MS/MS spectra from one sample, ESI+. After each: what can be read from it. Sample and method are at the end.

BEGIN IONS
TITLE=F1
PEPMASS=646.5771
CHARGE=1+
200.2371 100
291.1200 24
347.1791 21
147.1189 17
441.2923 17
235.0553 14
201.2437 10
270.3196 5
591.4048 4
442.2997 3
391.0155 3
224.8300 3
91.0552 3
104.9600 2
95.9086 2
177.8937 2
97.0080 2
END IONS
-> Ion formula probably C41H76NO4+. A better scan would help confirm this. Elutes at 10.3 min.
Annotated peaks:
- 147.1189 C11H15+
- 200.2371 C13H30N+
- 270.3196 C18H40N+

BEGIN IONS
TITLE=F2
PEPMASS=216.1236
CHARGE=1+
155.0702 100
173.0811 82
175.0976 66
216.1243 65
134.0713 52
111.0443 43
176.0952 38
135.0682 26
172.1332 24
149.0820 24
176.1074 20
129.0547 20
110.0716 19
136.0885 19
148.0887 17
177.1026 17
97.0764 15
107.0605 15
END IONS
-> Composition C9H15N5Na+; not identified further. Another ion of the same compound would help confirm this. Elutes at 10.3 min.
Annotated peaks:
- 97.0764 C5H9N2+
- 107.0605 C6H7N2+
- 110.0716 C5H8N3+
- 135.0682 C6H7N4+ loss of C3H8NNa
- 136.0885 C7H10N3+ loss of C2H5N2Na
- 148.0887 C8H10N3+ loss of CH5N2Na
- 173.0811 C7H10N4Na+ loss of C2H5N
- 216.1243 C9H15N5Na+ (precursor)

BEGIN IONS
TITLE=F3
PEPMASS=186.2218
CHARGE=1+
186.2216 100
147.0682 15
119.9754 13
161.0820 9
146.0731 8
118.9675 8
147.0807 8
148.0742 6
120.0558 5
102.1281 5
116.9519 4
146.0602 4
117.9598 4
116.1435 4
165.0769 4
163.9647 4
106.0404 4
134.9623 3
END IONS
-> Ion formula probably C12H28N+. May be an in-source fragment. Elutes at 10.0 min.

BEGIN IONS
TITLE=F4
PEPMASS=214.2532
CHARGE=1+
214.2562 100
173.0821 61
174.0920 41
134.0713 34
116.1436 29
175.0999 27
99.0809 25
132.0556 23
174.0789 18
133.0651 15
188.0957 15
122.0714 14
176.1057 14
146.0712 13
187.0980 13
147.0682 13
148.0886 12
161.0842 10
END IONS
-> Ion formula probably C14H32N+. Some main peaks are unassigned, so the spectrum may be mixed. Elutes at 10.2 min.

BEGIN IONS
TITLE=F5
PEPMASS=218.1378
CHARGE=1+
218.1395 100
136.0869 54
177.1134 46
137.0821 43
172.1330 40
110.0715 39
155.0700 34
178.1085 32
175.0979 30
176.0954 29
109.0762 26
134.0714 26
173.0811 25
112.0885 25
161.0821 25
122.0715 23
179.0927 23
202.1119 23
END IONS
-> Ion formula probably C10H20NO4+. Elutes at 10.1 min.
Annotated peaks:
- 137.0821 C5H13O4+ loss of C5H7N
- 155.0700 C8H11O3+ loss of C2H9NO
- 161.0821 C7H13O4+ loss of C3H7N
- 172.1330 C9H18NO2+ loss of CH2O2
- 173.0811 C8H13O4+ loss of C2H7N
- 175.0979 C8H15O4+ loss of C2H5N
- 177.1134 C8H17O4+ loss of C2H3N
- 178.1085 C7H16NO4+ loss of C3H4
- 218.1395 C10H20NO4+ (precursor)

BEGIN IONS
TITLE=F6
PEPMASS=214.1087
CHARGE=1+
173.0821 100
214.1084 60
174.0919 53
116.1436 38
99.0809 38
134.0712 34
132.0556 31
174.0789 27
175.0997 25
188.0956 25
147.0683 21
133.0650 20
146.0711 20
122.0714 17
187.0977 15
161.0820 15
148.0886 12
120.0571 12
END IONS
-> Composition C11H12N5+; not identified further. A better scan would help confirm this. Elutes at 10.0 min.
Annotated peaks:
- 120.0571 C6H6N3+ loss of C5H6N2
- 122.0714 C6H8N3+ loss of C5H4N2
- 132.0556 C7H6N3+ loss of C4H6N2
- 134.0712 C7H8N3+ loss of C4H4N2
- 146.0711 C8H8N3+ loss of C3H4N2
- 147.0683 C7H7N4+ loss of C4H5N
- 148.0886 C8H10N3+ loss of C3H2N2
- 161.0820 C8H9N4+ loss of C3H3N
- 173.0821 C9H9N4+ loss of C2H3N
- 174.0789 C8H8N5+ loss of C3H4
- 175.0997 C9H11N4+ loss of C2HN
- 187.0977 C10H11N4+ loss of HCN
- 188.0956 C9H10N5+ loss of C2H2
- 214.1084 C11H12N5+ (precursor)

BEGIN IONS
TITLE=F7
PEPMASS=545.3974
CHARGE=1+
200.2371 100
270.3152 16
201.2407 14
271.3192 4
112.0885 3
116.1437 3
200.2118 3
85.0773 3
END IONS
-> Formula candidates: C32H53N2O5+ (74% of fragment height). Elutes at 10.0 min.

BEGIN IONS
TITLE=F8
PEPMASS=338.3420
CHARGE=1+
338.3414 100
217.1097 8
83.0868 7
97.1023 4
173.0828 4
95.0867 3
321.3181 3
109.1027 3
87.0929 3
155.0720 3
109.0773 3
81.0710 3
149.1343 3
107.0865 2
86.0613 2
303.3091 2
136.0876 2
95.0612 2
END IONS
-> Likely formula C22H43NO ([M+H]+, ion C22H44NO+). Elutes at 9.7 min.
Annotated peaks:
- 81.0710 C6H9+
- 83.0868 C6H11+
- 86.0613 C4H8NO+
- 95.0867 C7H11+
- 97.1023 C7H13+
- 107.0865 C8H11+
- 109.1027 C8H13+
- 149.1343 C11H17+
- 303.3091 C22H39+ loss of H2O + NH3
- 321.3181 C22H41O+ loss of NH3
- 338.3414 C22H44NO+ (precursor)

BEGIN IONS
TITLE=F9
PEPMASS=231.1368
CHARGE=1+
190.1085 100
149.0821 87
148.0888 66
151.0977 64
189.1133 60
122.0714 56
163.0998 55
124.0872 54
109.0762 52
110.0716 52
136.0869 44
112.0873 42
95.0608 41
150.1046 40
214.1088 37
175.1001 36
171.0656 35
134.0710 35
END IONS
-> Formula candidates: C10H19N2O4+ (91% of fragment height). Neutral losses: NH3 to 214.1088. Elutes at 9.9 min.

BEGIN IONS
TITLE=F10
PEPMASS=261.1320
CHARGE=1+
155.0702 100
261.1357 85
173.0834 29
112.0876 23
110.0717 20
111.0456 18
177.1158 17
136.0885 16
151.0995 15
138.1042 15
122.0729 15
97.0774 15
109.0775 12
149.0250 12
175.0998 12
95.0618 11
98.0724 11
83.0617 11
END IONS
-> Ion formula probably C12H21O6+. Elutes at 10.0 min.
Structure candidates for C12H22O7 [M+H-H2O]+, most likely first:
- O=C(CCCCC(=O)OCCOCCO)OCCO (20%)
- 6-[2-[2-(2-hydroxyethoxy)ethoxy]ethoxy]-6-oxohexanoic acid, O=C(O)CCCCC(=O)OCCOCCOCCO (10%)
- other (70%)
Annotated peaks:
- 111.0456 C6H7O2+
- 155.0702 C8H11O3+
- 173.0834 C8H13O4+ loss of C4H8O2
- 261.1357 C12H21O6+ (precursor)

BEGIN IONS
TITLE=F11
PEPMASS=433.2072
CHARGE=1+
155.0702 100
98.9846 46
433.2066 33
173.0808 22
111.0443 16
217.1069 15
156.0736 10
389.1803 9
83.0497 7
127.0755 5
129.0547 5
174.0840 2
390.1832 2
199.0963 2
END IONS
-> Tentatively 1,4,7,14,17,20-hexaoxacyclohexacosane-8,13,21,26-tetrone, O=C1CCCCC(=O)OCCOCCOC(=O)CCCCC(=O)OCCOCCO1 (C20H32O10, [M+H]+). Elutes at 9.7 min.
Structure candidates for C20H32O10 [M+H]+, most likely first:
- 1,4,7,14,17,20-hexaoxacyclohexacosane-8,13,21,26-tetrone, O=C1CCCCC(=O)OCCOCCOC(=O)CCCCC(=O)OCCOCCO1 (65%)
- other (35%)
Annotated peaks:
- 83.0497 C5H7O+
- 111.0443 C6H7O2+
- 127.0755 C7H11O2+
- 129.0547 C6H9O3+
- 155.0702 C8H11O3+
- 173.0808 C8H13O4+
- 217.1069 C10H17O5+
- 389.1803 C18H29O9+ loss of C2H4O
- 433.2066 C20H33O10+ (precursor)

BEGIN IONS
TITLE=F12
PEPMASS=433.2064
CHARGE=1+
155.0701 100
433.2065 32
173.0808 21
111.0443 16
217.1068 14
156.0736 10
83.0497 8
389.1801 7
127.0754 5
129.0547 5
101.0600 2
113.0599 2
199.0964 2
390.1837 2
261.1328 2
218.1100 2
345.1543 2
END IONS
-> Tentatively 1,4,7,14,17,20-hexaoxacyclohexacosane-8,13,21,26-tetrone, O=C1CCCCC(=O)OCCOCCOC(=O)CCCCC(=O)OCCOCCO1 (C20H32O10, [M+H]+). Elutes at 10.5 min.
Structure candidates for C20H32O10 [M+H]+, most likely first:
- 1,4,7,14,17,20-hexaoxacyclohexacosane-8,13,21,26-tetrone, O=C1CCCCC(=O)OCCOCCOC(=O)CCCCC(=O)OCCOCCO1 (67%)
- other (33%)
Annotated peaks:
- 83.0497 C5H7O+
- 111.0443 C6H7O2+
- 127.0754 C7H11O2+
- 129.0547 C6H9O3+
- 155.0701 C8H11O3+
- 173.0808 C8H13O4+
- 217.1068 C10H17O5+
- 389.1801 C18H29O9+ loss of C2H4O
- 433.2065 C20H33O10+ (precursor)

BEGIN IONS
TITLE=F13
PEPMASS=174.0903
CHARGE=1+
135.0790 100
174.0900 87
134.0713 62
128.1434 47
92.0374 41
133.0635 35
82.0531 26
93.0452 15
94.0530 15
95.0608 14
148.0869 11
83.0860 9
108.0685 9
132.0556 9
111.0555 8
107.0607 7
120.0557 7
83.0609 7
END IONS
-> By mass alone: 83.0860 C6H11+. Elutes at 9.9 min.

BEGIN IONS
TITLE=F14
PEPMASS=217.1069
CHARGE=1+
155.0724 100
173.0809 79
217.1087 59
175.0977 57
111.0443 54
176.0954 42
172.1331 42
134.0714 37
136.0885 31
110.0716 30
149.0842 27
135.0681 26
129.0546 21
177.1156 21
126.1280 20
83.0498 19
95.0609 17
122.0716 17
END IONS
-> Ion formula probably C9H14N4NaO+. Elutes at 10.4 min.
Annotated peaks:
- 83.0498 C5H7O+
- 95.0609 C5H7N2+
- 110.0716 C5H8N3+
- 122.0716 C6H8N3+ loss of C3H6NNaO
- 134.0714 C7H8N3+ loss of C2H6NNaO
- 135.0681 C6H7N4+ loss of C3H7NaO
- 136.0885 C7H10N3+ loss of C2H4NNaO
- 173.0809 C7H10N4Na+ loss of C2H4O
- 177.1156 C9H13N4+ loss of HNaO
- 217.1087 C9H14N4NaO+ (precursor)

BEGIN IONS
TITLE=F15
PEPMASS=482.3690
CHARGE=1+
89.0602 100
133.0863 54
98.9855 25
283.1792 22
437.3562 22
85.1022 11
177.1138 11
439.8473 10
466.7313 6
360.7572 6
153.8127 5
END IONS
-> Likely formula C24H48O8 ([M+NH4]+, ion C24H52NO8+). Elutes at 9.9 min.
Annotated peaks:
- 85.1022 C6H13+
- 89.0602 C4H9O2+
- 133.0863 C6H13O3+
- 177.1138 C8H17O4+
- 283.1792 C12H27O7+

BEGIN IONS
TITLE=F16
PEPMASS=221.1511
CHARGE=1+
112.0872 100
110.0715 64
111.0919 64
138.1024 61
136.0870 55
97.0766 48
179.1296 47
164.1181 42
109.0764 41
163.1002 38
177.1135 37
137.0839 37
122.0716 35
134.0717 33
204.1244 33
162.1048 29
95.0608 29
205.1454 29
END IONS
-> Likely formula C10H16N6 ([M+H]+, ion C10H17N6+). A better scan would help confirm this. Elutes at 10.2 min.
Annotated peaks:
- 95.0608 C5H7N2+
- 97.0766 C5H9N2+
- 109.0764 C6H9N2+
- 110.0715 C5H8N3+
- 111.0919 C6H11N2+
- 112.0872 C5H10N3+
- 122.0716 C6H8N3+ loss of C4H9N3
- 134.0717 C7H8N3+ loss of C3H9N3
- 136.0870 C7H10N3+ loss of C3H7N3
- 137.0839 C6H9N4+ loss of C4H8N2
- 138.1024 C7H12N3+ loss of C3H5N3
- 162.1048 C9H12N3+ loss of CH5N3
- 163.1002 C8H11N4+ loss of C2H6N2
- 164.1181 C9H14N3+ loss of CH3N3
- 179.1296 C9H15N4+ loss of CH2N2
- 204.1244 C10H14N5+ loss of NH3

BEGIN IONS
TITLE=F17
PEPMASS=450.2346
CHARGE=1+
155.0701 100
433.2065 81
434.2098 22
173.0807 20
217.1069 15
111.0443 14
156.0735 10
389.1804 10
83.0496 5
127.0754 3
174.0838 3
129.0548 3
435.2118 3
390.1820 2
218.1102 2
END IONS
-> Likely 1,4,7,14,17,20-hexaoxacyclohexacosane-8,13,21,26-tetrone, O=C1CCCCC(=O)OCCOCCOC(=O)CCCCC(=O)OCCOCCO1 (C20H32O10, [M+NH4]+). Elutes at 9.8 min.
Structure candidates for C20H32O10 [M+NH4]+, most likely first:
- 1,4,7,14,17,20-hexaoxacyclohexacosane-8,13,21,26-tetrone, O=C1CCCCC(=O)OCCOCCOC(=O)CCCCC(=O)OCCOCCO1 (74%)
- other (26%)
Annotated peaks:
- 83.0496 C5H7O+
- 111.0443 C6H7O2+
- 155.0701 C8H11O3+
- 173.0807 C8H13O4+
- 217.1069 C10H17O5+
- 389.1804 C18H29O9+ loss of C2H7NO
- 433.2065 C20H33O10+ loss of NH3

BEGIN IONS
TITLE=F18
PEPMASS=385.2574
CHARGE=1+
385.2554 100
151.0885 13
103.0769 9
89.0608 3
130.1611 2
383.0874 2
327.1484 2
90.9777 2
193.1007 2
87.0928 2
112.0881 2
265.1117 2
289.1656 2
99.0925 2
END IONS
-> By mass alone: 130.1611 C8H20N+, 99.0925 C5H11N2+, 89.0608 C4H9O2+, 87.0928 C4H11N2+. Often a marker: 89.0608 (polyethylene glycol unit); isomers are possible. Elutes at 10.2 min.

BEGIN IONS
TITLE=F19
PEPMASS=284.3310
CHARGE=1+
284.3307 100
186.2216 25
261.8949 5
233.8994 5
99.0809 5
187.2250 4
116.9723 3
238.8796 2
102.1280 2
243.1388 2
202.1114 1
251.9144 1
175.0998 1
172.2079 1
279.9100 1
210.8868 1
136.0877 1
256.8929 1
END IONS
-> Ion formula probably C19H42N+. A better scan would help confirm this. Elutes at 10.0 min.
Annotated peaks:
- 102.1280 C6H16N+
- 172.2079 C11H26N+
- 186.2216 C12H28N+ loss of C7H14
- 284.3307 C19H42N+ (precursor)

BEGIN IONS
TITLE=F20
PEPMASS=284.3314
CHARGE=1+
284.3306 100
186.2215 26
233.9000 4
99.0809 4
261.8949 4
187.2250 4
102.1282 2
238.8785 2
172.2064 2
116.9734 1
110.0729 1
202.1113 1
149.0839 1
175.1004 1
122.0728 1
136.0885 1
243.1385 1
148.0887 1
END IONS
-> Ion formula probably C19H42N+. A better scan would help confirm this. Elutes at 10.4 min.
Annotated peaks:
- 102.1282 C6H16N+
- 172.2064 C11H26N+
- 186.2215 C12H28N+ loss of C7H14
- 284.3306 C19H42N+ (precursor)

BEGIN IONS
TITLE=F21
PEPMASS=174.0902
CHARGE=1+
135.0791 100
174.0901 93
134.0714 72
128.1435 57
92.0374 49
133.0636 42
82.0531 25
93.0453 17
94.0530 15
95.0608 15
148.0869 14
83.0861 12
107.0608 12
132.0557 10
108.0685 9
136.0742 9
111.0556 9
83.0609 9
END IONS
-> By mass alone: 83.0861 C6H11+. Elutes at 10.5 min.

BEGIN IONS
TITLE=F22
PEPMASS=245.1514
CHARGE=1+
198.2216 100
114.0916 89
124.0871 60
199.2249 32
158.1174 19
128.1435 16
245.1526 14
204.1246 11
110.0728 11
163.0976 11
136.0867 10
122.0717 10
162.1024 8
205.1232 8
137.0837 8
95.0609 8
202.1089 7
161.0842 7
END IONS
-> Composition C12H17N6+; not identified further. Another ion of the same compound would help confirm this. Elutes at 9.9 min.
Annotated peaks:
- 95.0609 C5H7N2+
- 110.0728 C5H8N3+
- 122.0717 C6H8N3+
- 124.0871 C6H10N3+
- 136.0867 C7H10N3+
- 137.0837 C6H9N4+
- 161.0842 C8H9N4+ loss of C4H8N2
- 162.1024 C9H12N3+ loss of C3H5N3
- 163.0976 C8H11N4+ loss of C4H6N2
- 202.1089 C10H12N5+ loss of C2H5N
- 204.1246 C10H14N5+ loss of C2H3N
- 245.1526 C12H17N6+ (precursor)

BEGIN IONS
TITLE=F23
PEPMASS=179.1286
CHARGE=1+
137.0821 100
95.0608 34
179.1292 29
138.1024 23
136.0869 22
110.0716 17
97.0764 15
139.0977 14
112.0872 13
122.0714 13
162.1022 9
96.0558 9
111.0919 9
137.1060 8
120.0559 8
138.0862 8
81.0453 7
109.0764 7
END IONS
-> Composition C9H15N4+; not identified further. A better scan would help confirm this. Elutes at 10.4 min.
Annotated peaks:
- 81.0453 C4H5N2+ loss of C5H10N2
- 95.0608 C5H7N2+ loss of C4H8N2
- 96.0558 C4H6N3+ loss of C5H9N
- 97.0764 C5H9N2+ loss of C4H6N2
- 109.0764 C6H9N2+ loss of C3H6N2
- 110.0716 C5H8N3+ loss of C4H7N
- 111.0919 C6H11N2+ loss of C3H4N2
- 112.0872 C5H10N3+ loss of C4H5N
- 120.0559 C6H6N3+ loss of C3H9N
- 122.0714 C6H8N3+ loss of C3H7N
- 136.0869 C7H10N3+ loss of C2H5N
- 137.0821 C6H9N4+ loss of C3H6
- 138.1024 C7H12N3+ loss of C2H3N
- 139.0977 C6H11N4+ loss of C3H4
- 162.1022 C9H12N3+ loss of NH3
- 179.1292 C9H15N4+ (precursor)

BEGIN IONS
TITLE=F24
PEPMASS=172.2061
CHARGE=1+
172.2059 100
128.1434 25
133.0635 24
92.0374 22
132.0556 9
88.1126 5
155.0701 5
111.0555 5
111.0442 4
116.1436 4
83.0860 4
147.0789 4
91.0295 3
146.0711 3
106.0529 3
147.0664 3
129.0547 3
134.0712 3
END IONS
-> Ion formula probably C11H26N+. The call may need more than this one scan. Elutes at 9.9 min.

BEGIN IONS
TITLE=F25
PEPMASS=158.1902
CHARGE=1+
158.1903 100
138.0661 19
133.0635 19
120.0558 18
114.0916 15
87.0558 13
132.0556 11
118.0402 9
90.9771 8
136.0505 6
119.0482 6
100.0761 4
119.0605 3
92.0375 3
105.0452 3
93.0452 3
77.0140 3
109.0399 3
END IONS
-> No annotation. Elutes at 9.9 min.

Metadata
Organism or sample type: Homo sapiens
Mass spectrometer: Q Exactive
Preparation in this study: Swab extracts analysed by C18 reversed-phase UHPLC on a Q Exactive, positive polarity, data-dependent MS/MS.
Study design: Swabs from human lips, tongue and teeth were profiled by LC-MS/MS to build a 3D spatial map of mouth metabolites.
Material: mouth swab
Method: C18 RP-UHPLC, Q Exactive, positive mode
Dataset: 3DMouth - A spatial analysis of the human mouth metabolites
